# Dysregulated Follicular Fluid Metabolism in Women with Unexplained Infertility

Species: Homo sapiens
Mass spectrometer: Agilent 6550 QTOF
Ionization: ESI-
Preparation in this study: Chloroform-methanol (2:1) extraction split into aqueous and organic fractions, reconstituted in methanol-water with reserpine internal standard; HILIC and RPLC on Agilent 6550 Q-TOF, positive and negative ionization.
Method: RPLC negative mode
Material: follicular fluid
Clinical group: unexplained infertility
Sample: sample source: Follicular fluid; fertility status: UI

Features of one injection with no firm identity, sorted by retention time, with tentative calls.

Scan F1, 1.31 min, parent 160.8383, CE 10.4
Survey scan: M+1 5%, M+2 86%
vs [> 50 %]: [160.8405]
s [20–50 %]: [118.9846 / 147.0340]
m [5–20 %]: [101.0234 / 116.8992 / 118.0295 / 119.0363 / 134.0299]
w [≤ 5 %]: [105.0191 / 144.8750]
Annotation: No confident formula. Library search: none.

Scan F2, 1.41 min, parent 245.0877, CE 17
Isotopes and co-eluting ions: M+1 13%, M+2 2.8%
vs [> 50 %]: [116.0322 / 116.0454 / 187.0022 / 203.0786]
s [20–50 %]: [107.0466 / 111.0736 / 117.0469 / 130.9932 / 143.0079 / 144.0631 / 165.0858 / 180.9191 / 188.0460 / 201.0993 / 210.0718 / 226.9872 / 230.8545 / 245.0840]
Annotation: Precursor loses C5H7NO3 to 116.0454. Formula candidates: C8H13N4O5-, score 0.09. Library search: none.

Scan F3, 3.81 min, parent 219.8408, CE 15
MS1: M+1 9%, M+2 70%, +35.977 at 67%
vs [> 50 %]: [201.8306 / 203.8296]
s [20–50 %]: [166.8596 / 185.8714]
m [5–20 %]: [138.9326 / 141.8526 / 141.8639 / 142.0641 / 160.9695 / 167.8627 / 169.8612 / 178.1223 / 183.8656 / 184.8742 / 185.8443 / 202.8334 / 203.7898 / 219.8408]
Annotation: Likely inorganic or metal-containing ion.

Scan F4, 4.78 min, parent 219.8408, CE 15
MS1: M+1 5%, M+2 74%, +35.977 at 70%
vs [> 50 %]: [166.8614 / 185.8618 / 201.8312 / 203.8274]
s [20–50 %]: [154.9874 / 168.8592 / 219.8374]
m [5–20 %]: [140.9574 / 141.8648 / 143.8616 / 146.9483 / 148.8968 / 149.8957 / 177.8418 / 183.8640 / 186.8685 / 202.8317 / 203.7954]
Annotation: Likely inorganic or metal-containing ion. A better scan would help confirm this.

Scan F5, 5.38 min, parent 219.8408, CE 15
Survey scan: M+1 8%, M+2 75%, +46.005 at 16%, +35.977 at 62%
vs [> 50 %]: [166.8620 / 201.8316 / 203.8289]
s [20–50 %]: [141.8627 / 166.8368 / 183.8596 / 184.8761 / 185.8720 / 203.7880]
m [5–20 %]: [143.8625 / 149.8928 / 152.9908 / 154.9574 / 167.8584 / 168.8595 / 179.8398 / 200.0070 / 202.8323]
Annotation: Likely inorganic or metal-containing ion. A better scan would help confirm this.

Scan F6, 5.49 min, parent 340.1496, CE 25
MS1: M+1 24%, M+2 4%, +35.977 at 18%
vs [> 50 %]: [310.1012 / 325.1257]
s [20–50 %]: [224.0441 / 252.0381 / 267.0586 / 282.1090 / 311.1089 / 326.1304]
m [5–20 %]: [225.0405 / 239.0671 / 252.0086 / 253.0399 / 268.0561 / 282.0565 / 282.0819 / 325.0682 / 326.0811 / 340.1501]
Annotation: Formula candidates: C15H22N3O6-, score 0.36. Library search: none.

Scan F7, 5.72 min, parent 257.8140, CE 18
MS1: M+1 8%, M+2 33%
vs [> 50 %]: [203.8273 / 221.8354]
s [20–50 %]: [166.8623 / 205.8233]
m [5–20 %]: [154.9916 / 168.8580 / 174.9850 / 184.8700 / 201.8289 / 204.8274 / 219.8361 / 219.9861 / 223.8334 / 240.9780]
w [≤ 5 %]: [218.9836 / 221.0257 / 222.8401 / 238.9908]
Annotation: Likely inorganic or metal-containing ion.

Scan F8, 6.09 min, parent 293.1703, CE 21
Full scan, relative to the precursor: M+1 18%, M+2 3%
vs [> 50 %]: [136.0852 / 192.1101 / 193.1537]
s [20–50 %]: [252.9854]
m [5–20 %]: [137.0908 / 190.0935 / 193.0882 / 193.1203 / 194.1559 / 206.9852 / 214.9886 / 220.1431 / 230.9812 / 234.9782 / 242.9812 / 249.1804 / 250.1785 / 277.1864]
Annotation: Precursor loses CO2 to 249.1804. Formula candidates: C12H25N2O6-, score 0.24. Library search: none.

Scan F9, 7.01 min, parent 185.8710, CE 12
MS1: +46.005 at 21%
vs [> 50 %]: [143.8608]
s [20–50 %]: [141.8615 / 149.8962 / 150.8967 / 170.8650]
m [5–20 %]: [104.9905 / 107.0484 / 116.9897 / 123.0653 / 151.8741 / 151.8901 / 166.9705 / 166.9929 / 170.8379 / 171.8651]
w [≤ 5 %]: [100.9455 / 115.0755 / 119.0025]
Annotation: Likely inorganic or metal-containing ion.

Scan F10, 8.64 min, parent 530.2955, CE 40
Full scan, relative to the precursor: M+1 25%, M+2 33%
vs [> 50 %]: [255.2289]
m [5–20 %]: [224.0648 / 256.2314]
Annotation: The ion is C24H50ClNO7P-. A better scan would help confirm this. Some main peaks are unassigned, so the spectrum may be mixed.

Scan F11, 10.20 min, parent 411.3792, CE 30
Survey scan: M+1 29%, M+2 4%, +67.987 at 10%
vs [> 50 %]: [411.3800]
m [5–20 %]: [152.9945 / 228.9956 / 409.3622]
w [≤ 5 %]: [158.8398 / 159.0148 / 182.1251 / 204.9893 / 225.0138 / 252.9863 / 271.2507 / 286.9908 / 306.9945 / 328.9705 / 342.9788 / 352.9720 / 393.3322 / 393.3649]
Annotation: Ion formula probably C26H51O3-. A better scan would help confirm this.

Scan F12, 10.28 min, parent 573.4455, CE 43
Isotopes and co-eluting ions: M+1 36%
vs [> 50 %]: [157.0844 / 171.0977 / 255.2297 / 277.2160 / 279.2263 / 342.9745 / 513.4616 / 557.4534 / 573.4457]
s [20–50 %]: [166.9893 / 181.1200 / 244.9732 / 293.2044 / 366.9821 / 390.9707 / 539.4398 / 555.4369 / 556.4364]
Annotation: Ion formula probably C36H61O5-. A better scan would help confirm this. Some main peaks are unassigned, so the spectrum may be mixed.

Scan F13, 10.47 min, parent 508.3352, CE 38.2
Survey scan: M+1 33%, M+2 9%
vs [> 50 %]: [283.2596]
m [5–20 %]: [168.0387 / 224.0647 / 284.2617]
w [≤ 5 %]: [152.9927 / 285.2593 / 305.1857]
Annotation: Ion formula probably C25H51NO7P-. A better scan would help confirm this.

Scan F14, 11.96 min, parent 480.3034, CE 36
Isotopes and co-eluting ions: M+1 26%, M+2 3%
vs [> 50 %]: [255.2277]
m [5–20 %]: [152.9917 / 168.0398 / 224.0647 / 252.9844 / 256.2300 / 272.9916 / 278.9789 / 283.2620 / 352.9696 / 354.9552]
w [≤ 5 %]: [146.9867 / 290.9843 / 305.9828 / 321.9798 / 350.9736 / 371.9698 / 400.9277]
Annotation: Ion formula probably C23H47NO7P-. A better scan would help confirm this. Some main peaks are unassigned, so the spectrum may be mixed.

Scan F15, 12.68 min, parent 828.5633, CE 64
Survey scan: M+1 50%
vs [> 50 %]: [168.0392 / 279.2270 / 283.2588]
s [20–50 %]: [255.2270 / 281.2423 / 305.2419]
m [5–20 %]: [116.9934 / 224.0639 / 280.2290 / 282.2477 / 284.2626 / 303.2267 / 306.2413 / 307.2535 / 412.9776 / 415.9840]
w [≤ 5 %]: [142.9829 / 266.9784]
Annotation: Ion formula probably C45H81NO10P-. The selected precursor is its M+2 isotope peak.

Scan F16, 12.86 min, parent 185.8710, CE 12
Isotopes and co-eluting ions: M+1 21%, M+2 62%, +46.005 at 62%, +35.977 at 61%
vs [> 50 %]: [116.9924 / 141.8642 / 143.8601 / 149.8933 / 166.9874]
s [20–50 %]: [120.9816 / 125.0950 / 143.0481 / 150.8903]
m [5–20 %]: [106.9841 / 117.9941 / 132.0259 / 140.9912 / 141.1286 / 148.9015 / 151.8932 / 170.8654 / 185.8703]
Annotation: Precursor loses HCl to 149.8933, C2H2O to 143.8601. No confident formula. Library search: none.

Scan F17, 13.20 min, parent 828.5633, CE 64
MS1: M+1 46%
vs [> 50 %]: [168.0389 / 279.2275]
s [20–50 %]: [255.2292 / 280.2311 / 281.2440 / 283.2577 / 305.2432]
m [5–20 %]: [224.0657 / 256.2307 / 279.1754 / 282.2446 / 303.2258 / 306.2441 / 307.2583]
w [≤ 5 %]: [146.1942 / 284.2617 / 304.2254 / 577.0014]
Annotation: Ion formula probably C45H81NO10P-. The selected precursor is its M+2 isotope peak.

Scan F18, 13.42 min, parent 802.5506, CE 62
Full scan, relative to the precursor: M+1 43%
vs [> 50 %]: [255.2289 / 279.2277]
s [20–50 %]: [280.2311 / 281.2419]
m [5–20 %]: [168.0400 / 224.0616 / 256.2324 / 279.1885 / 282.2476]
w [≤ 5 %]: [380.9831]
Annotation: The ion is C43H81NO10P-. A better scan would help confirm this. Some main peaks are unassigned, so the spectrum may be mixed.

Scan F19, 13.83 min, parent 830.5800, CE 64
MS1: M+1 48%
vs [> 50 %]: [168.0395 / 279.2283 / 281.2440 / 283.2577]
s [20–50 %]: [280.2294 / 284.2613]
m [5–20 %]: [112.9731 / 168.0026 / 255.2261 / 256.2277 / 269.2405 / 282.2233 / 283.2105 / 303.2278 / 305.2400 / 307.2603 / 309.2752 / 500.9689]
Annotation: Ion formula probably C45H85NO10P-. A better scan would help confirm this.

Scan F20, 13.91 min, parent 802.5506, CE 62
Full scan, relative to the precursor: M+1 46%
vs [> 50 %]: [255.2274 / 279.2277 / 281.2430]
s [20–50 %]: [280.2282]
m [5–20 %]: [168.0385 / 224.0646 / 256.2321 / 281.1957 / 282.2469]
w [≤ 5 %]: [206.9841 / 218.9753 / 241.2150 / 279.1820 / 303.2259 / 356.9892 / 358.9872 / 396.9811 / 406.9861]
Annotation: The ion is C43H81NO10P-. A better scan would help confirm this. Some main peaks are unassigned, so the spectrum may be mixed.

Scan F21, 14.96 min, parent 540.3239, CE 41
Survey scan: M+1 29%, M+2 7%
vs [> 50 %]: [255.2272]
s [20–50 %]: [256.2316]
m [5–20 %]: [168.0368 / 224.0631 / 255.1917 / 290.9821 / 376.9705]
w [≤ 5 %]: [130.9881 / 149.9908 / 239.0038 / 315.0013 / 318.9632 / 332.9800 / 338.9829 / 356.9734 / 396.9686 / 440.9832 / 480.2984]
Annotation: Ion formula probably C25H51NO9P-.
